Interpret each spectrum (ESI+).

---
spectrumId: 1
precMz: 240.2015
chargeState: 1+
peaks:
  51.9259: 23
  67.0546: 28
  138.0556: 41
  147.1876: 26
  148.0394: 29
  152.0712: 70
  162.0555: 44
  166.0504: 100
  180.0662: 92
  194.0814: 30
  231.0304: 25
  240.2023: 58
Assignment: No formula scored well. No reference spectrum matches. RT = 8.2 min Collision energy 35.

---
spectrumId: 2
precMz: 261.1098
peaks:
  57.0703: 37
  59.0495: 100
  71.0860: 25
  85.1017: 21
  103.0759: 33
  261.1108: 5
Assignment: By mass alone: 103.0759 C5H11O2+, 85.1017 C6H13+, 71.0860 C5H11+, 59.0495 C3H7O+, 57.0703 C4H9+. Formula candidates: C13H18NaO4+ (73% of fragment height). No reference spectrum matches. The spectrum may be mixed. RT = 8.9 min Collision energy 35.

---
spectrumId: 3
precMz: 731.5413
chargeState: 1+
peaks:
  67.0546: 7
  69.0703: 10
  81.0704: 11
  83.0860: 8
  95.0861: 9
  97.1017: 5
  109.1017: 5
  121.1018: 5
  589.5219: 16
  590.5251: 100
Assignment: The ion is C40H77NO8P+. What was isolated is the M+1 isotope of that ion. RT = 10.9 min Collision energy 35.

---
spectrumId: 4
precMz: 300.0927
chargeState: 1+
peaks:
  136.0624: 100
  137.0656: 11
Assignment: Best ion formula, uncertain: C11H16N5O3S+. What was isolated is the M+2 isotope of that ion. Estimated probability 0.74. RT = 5.5 min Collision energy 35.

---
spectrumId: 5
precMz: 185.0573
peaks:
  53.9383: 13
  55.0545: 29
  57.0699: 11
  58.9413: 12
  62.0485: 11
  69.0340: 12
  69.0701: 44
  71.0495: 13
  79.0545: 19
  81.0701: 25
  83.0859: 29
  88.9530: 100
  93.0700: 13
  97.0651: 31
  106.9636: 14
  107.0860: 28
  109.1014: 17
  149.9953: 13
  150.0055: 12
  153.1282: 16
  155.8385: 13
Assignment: The ion is C10H10NaO2+. This ion alone may not settle the call. Some main peaks are unassigned, so the spectrum may be mixed. The spectrum may be mixed. RT = 8.6 min Collision energy 35.

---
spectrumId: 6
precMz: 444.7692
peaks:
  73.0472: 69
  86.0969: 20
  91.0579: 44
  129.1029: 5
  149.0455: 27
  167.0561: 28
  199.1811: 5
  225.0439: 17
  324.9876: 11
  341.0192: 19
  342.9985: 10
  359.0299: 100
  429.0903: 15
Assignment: Reads as siloxane background ion. Estimated probability 0.95. The spectrum may be mixed. RT = 7.3 min Collision energy 35.

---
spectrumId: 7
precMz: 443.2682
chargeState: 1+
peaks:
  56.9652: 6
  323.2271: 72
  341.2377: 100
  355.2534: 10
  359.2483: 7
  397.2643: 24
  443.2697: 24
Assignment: Neutral losses: CH2O2 to 397.2643. Formula candidates: C21H39N4O4S+ (86% of fragment height). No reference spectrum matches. RT = 11.1 min Collision energy 35.

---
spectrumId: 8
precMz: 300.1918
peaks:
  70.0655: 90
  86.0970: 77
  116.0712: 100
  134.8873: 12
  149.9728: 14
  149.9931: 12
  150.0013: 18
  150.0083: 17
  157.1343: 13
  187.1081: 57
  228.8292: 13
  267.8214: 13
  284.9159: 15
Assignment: Best ion formula, uncertain: C14H26N3O4+. The call may need more than this one scan. Estimated probability 0.83. RT = 5.4 min Collision energy 35.
Peak assignments: 70.0655 C4H8N+; 86.0970 C5H12N+; 116.0712 C5H10NO2+; 157.1343 C8H17N2O+; 187.1081 C8H15N2O3+

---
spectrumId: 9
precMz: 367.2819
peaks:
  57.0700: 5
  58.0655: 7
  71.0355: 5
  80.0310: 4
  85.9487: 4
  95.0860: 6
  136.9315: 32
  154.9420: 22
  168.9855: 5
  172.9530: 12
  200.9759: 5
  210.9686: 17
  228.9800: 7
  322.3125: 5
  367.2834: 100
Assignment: By mass alone: 95.0860 C7H11+, 58.0655 C3H8N+, 57.0700 C4H9+. No formula scored well. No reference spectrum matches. RT = 10.3 min Collision energy 35.

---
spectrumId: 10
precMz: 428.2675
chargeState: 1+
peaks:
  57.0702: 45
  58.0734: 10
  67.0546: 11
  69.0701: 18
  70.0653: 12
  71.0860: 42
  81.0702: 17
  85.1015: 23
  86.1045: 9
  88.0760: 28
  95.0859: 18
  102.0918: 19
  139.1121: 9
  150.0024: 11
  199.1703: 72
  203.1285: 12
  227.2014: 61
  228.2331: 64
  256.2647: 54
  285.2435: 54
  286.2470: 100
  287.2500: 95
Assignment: Neutral losses: C2H8NO4P to 287.2500. By mass alone: 139.1121 C9H15O+, 102.0918 C5H12NO+, 95.0859 C7H11+, 88.0760 C4H10NO+, 85.1015 C6H13+, 81.0702 C6H9+, 71.0860 C5H11+, 70.0653 C4H8N+, 69.0701 C5H9+, 67.0546 C5H7+, 57.0702 C4H9+. No formula scored well. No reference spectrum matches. The spectrum may be mixed. RT = 10.4 min Collision energy 35.

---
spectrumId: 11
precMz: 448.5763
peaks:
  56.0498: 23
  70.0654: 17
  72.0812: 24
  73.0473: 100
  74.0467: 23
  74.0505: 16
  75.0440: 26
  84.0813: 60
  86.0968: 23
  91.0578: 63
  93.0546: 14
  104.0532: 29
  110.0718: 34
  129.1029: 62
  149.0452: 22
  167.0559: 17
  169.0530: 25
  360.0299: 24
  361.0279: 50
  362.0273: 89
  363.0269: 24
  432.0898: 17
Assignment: Reads as multiply charged ion. This ion alone may not settle the call. Estimated probability 0.90. The spectrum may be mixed. RT = 6.1 min Collision energy 35.

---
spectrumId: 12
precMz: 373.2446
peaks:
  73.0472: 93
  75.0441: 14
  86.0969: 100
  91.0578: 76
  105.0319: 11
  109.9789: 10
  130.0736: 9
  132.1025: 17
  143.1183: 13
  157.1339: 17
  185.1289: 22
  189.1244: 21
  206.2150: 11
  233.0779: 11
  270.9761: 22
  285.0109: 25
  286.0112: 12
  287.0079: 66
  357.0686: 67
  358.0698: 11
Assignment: By mass alone: 143.1183 C7H15N2O+, 132.1025 C6H14NO2+, 86.0969 C5H12N+, 75.0441 C3H7O2+. No formula scored well. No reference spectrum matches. RT = 7.6 min Collision energy 35.

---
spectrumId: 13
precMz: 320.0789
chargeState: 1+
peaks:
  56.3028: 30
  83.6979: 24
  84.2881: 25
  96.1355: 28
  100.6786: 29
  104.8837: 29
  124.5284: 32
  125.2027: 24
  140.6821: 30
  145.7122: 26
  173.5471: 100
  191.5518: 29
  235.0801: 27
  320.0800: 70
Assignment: The ion is C11H15N5NaO3S+. This ion alone may not settle the call. Some main peaks are unassigned, so the spectrum may be mixed. RT = 5.5 min Collision energy 35.

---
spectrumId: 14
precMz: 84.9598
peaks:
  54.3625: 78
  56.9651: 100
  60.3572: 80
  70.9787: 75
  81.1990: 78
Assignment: Probably not a sample metabolite as such: calcium adduct ion, CaCHO2+. Estimated probability 0.93. RT = 8.4 min Collision energy 35.

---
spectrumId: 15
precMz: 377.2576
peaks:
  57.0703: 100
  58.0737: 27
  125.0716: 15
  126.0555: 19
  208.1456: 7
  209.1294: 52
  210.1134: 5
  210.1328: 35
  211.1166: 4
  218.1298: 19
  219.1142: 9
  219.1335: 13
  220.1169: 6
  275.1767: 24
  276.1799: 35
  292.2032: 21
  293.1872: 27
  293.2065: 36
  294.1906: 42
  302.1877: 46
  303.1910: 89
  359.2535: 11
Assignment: By mass alone: 126.0555 C6H8NO2+, 125.0716 C6H9N2O+, 57.0703 C4H9+. No formula scored well. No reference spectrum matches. The spectrum may be mixed. RT = 9.5 min Collision energy 35.

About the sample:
Organism or sample type: Vibrio cholerae
MS platform: Thermo Fusion Orbitrap
Material: bacterial cells
Method: rp pos
Strain: N16961 background
Data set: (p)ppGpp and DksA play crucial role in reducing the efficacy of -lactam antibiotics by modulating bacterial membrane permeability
